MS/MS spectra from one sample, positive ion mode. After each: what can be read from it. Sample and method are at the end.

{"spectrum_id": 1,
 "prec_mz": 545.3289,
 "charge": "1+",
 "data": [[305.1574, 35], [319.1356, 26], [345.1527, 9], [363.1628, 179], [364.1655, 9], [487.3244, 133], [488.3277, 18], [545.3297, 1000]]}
Fragment formulas: 487.3244 C24H48NaO8+, 363.1628 C14H28NaO9+, 319.1356 C12H24NaO8+, 305.1574 C12H26NaO7+. [M+Na]+ of C26H50O10; a weak lead is CCCCCCCCCCCC(=O)OCCOCCOCCOCCOCCOCCOCC(=O)O or something close to it. It comes off at 406 s.
Possible structures for C26H50O10 [M+Na]+ (probability): CCCCCCCCCCCC(=O)OCCOCCOCCOCCOCCOCCOCC(=O)O, p=0.68; polysorbate 20, CCCCCCCCCCCC(=O)OCCOCC(OCCO)C1OCC(OCCO)C1OCCO, p=0.04; none of these, p=0.28

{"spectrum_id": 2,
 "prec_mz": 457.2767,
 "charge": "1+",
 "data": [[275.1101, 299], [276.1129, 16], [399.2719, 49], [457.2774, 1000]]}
Fragment formulas: 399.2719 C20H40NaO6+, 275.1101 C10H20NaO7+. [M+Na]+ of C22H42O8; probably CCCCCCCCCCCC(=O)OCCOCCOCCOCCOCC(=O)O or a near isomer. It comes off at 408 s.
Possible structures for C22H42O8 [M+Na]+ (probability): CCCCCCCCCCCC(=O)OCCOCCOCCOCCOCC(=O)O, p=0.70; none of these, p=0.30

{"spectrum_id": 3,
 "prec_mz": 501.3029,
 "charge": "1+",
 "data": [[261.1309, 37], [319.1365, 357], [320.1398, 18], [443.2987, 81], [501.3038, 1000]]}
Fragments: 443.2987 C22H44NaO7+, 319.1365 C12H24NaO8+, 261.1309 C10H22NaO6+. [M+Na]+ of C24H46O9; probably CCCCCCCCCCCC(=O)OCCOCCOCCOCCOCCOCC(=O)O or a near isomer. Class: Carboxylic acids and derivatives. It comes off at 408 s.
Possible structures for C24H46O9 [M+Na]+ (probability): CCCCCCCCCCCC(=O)OCCOCCOCCOCCOCCOCC(=O)O, p=0.74; none of these, p=0.26

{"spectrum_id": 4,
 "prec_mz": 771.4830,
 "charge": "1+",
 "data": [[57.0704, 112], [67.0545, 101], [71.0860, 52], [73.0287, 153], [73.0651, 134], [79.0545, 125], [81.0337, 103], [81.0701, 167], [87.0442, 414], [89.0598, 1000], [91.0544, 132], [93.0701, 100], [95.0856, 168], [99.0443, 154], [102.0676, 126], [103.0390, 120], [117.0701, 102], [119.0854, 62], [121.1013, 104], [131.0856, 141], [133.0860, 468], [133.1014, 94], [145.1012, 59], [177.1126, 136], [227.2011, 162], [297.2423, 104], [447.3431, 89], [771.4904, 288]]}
Peaks explained: 227.2011 C14H27O2+, 99.0443 C5H7O2+, 95.0856 C7H11+, 89.0598 C4H9O2+, 87.0442 C4H7O2+, 81.0701 C6H9+. Tentative composition C39H72NaO13+. It comes off at 409 s.
Possible structures for C39H72O13 [M+Na]+ (probability): CCCCCCCCCc1ccc(OCCOCCOCCOCCOCCOCCOCCOCCOCCOCCOCCOCCO)cc1, p=0.38; CCCCC(CCCC)c1ccc(OCCOCCOCCOCCOCCOCCOCCOCCOCCOCCOCCOCCO)cc1, p=0.04; none of these, p=0.58

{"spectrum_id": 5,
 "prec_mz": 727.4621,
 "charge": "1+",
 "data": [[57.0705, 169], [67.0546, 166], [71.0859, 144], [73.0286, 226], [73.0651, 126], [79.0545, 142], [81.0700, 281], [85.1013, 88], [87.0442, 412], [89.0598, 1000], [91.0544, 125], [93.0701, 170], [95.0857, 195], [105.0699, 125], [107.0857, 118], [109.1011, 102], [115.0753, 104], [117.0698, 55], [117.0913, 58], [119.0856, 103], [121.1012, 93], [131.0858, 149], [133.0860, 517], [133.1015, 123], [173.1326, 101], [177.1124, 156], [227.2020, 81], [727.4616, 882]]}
Tentative composition C37H68NaO12+. A better scan would help confirm this. It comes off at 409 s.
Possible structures for C37H68O12 [M+Na]+ (probability): CCCCCCC(C)(C)c1ccc(OCCOCCOCCOCCOCCOCCOCCOCCOCCOCCOCCO)cc1, p=0.09; CCCCCCCCCc1ccc(OCCOCCOCCOCCOCCOCCOCCOCCOCCOCCOCCO)cc1, p=0.03; none of these, p=0.88

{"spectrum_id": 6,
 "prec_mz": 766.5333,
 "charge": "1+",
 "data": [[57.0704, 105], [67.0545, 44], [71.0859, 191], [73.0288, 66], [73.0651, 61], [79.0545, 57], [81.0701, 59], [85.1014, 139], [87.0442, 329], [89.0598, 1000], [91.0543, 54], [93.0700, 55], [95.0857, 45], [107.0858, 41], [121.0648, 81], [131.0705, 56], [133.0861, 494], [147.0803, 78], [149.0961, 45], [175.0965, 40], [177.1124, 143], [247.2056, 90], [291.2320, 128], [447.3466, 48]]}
Assigned ions: 89.0598 C4H9O2+, 87.0442 C4H7O2+, 85.1014 C6H13+, 71.0859 C5H11+. [M+NH4]+ of C39H72O13; a weak lead is CCCCCCCCCc1ccc(OCCOCCOCCOCCOCCOCCOCCOCCOCCOCCOCCOCCO)cc1 or something close to it. It comes off at 409 s.
Possible structures for C39H72O13 [M+NH4]+ (probability): CCCCCCCCCc1ccc(OCCOCCOCCOCCOCCOCCOCCOCCOCCOCCOCCOCCO)cc1, p=0.33; CCCCCCC(C)(C)c1ccc(OCCOCCOCCOCCOCCOCCOCCOCCOCCOCCOCCOCCO)cc1, p=0.04; none of these, p=0.63

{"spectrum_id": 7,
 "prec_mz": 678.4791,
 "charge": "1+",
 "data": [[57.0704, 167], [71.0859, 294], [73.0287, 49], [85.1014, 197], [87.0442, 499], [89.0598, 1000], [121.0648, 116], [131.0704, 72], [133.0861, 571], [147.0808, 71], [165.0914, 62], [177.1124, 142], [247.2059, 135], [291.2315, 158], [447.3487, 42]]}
Fragments: 89.0598 C4H9O2+, 87.0442 C4H7O2+, 85.1014 C6H13+, 71.0859 C5H11+. [M+NH4]+ of C35H64O11; a weak lead is CCCCCCCCCc1ccc(OCCOCCOCCOCCOCCOCCOCCOCCOCCOCCO)cc1 or something close to it. It comes off at 410 s.
Possible structures for C35H64O11 [M+NH4]+ (probability): CCCCCCCCCc1ccc(OCCOCCOCCOCCOCCOCCOCCOCCOCCOCCO)cc1, p=0.17; CCCCCCC(C)(C)c1ccc(OCCOCCOCCOCCOCCOCCOCCOCCOCCOCCO)cc1, p=0.14; CC(C)CC(C)CC(C)c1ccc(OCCOCCOCCOCCOCCOCCOCCOCCOCCOCCO)cc1, p=0.06; none of these, p=0.63

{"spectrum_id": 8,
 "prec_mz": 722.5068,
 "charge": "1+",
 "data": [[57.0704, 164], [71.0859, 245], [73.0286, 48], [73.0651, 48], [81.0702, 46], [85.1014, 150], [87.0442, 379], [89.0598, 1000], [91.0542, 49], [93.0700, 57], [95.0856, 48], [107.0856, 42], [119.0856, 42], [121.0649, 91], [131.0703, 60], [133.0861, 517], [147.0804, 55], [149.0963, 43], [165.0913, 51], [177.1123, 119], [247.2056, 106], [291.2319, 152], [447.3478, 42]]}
Assigned ions: 89.0598 C4H9O2+, 87.0442 C4H7O2+, 71.0859 C5H11+, 57.0704 C4H9+. [M+NH4]+ of C37H68O12; a weak lead is CCCCCCCCCc1ccc(OCCOCCOCCOCCOCCOCCOCCOCCOCCOCCOCCO)cc1 or something close to it. It comes off at 410 s.
Possible structures for C37H68O12 [M+NH4]+ (probability): CCCCCCCCCc1ccc(OCCOCCOCCOCCOCCOCCOCCOCCOCCOCCOCCO)cc1, p=0.37; CCCCCCC(C)(C)c1ccc(OCCOCCOCCOCCOCCOCCOCCOCCOCCOCCOCCO)cc1, p=0.11; CCC(C)CCC(CC)c1ccc(OCCOCCOCCOCCOCCOCCOCCOCCOCCOCCOCCO)cc1, p=0.06; none of these, p=0.46

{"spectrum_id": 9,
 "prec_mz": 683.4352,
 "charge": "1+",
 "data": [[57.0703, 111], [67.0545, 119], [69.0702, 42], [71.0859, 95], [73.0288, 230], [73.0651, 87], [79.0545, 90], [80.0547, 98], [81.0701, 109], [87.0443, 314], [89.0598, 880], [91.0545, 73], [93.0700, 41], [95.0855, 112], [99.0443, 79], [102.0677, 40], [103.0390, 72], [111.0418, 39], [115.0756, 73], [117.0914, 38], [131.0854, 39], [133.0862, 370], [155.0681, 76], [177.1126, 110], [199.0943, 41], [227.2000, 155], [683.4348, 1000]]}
[M+Na]+ of C35H64O11; a weak lead is CCCCCCCCCc1ccc(OCCOCCOCCOCCOCCOCCOCCOCCOCCOCCO)cc1 or something close to it. This ion alone may not settle the call. It comes off at 410 s.

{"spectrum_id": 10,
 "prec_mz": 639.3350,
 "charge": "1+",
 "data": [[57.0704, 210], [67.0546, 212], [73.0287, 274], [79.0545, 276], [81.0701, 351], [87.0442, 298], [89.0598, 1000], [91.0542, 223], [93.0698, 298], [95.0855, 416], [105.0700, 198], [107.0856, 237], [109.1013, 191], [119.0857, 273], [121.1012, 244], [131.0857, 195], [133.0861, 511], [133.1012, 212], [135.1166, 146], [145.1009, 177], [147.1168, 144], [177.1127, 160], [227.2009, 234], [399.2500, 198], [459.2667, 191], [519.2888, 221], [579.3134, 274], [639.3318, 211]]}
Mass differences fit C2H4O2 to 579.3134. Low-mass fragments fit 95.0855 C7H11+, 93.0698 C7H9+, 89.0598 C4H9O2+, 87.0442 C4H7O2+, 81.0701 C6H9+. Candidate ion formulas, none certain: C31H52NaO12+, score 0.11. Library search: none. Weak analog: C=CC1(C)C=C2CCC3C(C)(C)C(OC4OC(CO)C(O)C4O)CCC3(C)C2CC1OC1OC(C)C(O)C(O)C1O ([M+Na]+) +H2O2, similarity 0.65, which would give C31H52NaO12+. It comes off at 410 s.

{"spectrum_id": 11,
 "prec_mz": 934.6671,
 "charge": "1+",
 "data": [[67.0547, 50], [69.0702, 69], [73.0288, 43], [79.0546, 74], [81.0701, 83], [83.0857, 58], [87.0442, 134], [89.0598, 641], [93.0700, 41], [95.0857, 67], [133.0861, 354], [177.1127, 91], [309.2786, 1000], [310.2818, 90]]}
Tentative composition C46H96NO17+. This ion alone may not settle the call. It comes off at 411 s.

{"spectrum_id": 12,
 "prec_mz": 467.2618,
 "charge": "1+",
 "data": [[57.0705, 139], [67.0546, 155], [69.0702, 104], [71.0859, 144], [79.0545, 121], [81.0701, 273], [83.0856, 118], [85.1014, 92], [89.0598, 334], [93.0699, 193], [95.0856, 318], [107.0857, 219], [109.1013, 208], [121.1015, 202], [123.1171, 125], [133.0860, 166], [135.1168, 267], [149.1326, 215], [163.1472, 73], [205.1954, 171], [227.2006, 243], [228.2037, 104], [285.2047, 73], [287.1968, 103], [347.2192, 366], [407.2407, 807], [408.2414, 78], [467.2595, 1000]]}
Mass differences fit C2H4O2 to 407.2407. Fragments: 407.2407 C21H36NaO6+, 347.2192 C19H32NaO4+, 135.1168 C10H15+, 95.0856 C7H11+, 89.0598 C4H9O2+, 81.0701 C6H9+. C23H40NaO8+; most likely C23H40O8 as [M+Na]+. No structure assigned. It comes off at 411 s.

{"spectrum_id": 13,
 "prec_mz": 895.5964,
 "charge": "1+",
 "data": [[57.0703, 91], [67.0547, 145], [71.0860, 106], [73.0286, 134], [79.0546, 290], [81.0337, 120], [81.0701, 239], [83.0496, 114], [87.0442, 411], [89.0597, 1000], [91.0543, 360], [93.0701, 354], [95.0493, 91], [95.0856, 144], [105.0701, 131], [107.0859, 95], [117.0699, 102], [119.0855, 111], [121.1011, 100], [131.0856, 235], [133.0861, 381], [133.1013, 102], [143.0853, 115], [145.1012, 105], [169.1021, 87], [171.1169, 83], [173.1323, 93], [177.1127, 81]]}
Low-mass fragments fit 93.0701 C7H9+, 91.0543 C7H7+, 89.0597 C4H9O2+, 87.0442 C4H7O2+, 79.0546 C6H7+. Formula: undetermined. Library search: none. It comes off at 412 s.

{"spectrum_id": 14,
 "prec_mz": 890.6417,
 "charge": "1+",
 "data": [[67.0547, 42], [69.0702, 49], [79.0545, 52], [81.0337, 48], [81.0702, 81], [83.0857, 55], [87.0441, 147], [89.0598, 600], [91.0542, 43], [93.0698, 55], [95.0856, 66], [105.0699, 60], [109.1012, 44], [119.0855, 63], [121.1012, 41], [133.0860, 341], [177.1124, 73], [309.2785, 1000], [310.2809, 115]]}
Tentative composition C44H92NO16+. This ion alone may not settle the call. It comes off at 412 s.

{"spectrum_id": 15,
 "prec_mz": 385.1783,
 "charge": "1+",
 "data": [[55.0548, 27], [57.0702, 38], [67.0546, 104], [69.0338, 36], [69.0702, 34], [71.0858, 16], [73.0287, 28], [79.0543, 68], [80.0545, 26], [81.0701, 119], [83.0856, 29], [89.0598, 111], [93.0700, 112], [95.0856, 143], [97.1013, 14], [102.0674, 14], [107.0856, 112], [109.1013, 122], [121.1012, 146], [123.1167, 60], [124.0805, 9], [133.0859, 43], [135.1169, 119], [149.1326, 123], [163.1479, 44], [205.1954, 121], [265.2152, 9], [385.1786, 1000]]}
Low-mass fragments fit 149.1326 C11H17+, 121.1012 C9H13+, 109.1013 C8H13+, 95.0856 C7H11+, 81.0701 C6H9+. Formula: undetermined. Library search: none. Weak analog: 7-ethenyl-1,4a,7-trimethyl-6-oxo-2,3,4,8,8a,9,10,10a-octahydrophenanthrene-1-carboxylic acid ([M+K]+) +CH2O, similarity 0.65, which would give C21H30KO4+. It comes off at 412 s.

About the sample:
Sample origin: Homo sapiens
Instrument: Q Exactive
Extract: 50% methanol
Method: C18 RP-UHPLC Q Exactive positive
Swab type: S1
Material: feces
Title: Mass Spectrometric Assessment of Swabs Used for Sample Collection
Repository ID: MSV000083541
